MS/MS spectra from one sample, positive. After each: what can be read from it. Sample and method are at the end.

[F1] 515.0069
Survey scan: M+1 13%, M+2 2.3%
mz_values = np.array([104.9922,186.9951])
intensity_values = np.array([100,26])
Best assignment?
Likely salt cluster ion: C12H18O12Na7+. tR 11.3 min. CE 40.

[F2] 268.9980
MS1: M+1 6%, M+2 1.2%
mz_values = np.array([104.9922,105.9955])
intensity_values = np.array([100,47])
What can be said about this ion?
Likely salt cluster ion: C6H9O6Na4+. tR 11.3 min. CE 40.

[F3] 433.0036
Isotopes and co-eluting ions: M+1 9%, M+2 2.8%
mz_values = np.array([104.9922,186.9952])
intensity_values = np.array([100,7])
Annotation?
Likely salt cluster ion: C10H15O10Na6+. tR 11.3 min. CE 40.

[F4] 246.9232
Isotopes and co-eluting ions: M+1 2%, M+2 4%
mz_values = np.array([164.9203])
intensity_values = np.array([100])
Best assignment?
Reads as inorganic or metal-containing ion. tR 11.3 min. CE 40.

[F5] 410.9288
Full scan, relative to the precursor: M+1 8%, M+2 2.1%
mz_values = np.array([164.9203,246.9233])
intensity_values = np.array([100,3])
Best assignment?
Reads as inorganic or metal-containing ion. tR 11.2 min. CE 40.

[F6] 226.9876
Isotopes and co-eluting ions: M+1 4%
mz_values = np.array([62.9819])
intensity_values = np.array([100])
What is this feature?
Likely salt cluster ion: C4H7O5Na4+. tR 11.4 min. CE 40.

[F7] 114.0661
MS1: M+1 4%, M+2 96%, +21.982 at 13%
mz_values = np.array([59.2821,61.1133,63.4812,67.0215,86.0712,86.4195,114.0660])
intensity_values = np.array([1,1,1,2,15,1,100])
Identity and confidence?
Likely formula C4H7N3O ([M+H]+, ion C4H8N3O+). A better scan would help confirm this. tR 11.3 min. CE 40.
Assigned peaks: 86.0712: C3H8N3+ | 114.0660: precursor
Ranked candidates for C4H7N3O [M+H]+: Creatinine, CN1CC(=O)NC1=N (30%) | Cc1[nH]c(N)nc1O (in silico) (7%) | other (63%)

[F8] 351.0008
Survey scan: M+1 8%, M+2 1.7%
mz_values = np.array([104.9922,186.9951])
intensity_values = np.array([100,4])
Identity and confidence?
Likely salt cluster ion: C8H12O8Na5+. tR 11.4 min. CE 40.

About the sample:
Organism or sample type: Mus musculus
Acquired on: Thermo Q Exactive Orbitrap
Treatment: none (no isotopic labeling)
Material: embryonic stem cell derived eye organoids
Extract: 80% methanol
Strain: Rx-GFP knock-in EB5 embryonic stem cell line
Genotype: wild type
Sample metadata: chromatography: HILIC; XBridge BEH Amide (100 x 3.0mm, 3.5um)
Project: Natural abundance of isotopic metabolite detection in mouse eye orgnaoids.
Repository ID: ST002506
